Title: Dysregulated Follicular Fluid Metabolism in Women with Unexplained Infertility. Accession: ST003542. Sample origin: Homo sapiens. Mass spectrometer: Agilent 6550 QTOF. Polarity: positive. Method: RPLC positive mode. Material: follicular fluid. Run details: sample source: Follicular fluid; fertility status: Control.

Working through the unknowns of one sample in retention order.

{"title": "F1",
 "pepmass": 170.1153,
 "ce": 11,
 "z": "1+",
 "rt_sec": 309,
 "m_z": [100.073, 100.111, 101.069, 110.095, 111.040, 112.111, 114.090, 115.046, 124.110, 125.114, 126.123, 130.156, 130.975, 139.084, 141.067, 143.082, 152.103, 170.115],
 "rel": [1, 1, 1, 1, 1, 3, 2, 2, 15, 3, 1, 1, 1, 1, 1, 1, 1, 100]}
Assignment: Precursor loses CH2O2 to 124.110. By mass alone: 112.111 C7H14N+, 110.095 C7H12N+, 100.111 C6H14N+. No formula scored well. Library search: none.

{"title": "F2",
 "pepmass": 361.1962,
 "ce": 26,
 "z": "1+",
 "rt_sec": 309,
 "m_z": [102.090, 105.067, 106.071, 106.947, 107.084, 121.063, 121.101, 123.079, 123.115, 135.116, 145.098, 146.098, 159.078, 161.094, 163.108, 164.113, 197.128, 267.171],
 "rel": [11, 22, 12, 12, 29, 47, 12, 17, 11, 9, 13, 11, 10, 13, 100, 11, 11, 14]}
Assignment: Ion formula C21H29O5+; adduct and structure open. This scan alone may not settle the call. Some main peaks are unassigned, so the spectrum may be mixed.

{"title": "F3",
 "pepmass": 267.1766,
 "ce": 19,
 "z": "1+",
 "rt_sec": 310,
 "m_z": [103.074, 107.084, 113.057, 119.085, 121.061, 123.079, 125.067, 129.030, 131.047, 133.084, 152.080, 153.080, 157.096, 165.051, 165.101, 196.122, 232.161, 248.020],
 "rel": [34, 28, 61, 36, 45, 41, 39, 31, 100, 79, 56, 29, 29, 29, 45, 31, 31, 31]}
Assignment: By mass alone: 119.085 C9H11+, 107.084 C8H11+. No formula scored well. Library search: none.
